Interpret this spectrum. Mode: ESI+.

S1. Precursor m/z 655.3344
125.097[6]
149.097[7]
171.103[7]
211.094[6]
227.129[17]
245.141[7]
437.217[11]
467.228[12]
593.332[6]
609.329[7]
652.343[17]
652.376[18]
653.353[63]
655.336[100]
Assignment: Ion formula probably C31H52NaO13+. This ion alone may not settle the call. Retention time: 6.2 min.

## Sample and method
Organism or sample type: Homo sapiens
Mass spectrometer: maXis
Preparation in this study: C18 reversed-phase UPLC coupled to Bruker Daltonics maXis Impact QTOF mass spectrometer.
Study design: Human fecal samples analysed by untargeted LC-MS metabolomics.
Material: feces
Method: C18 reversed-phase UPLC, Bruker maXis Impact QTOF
Title: ONR - Human- QTOF
Tags: human, fecal
Repository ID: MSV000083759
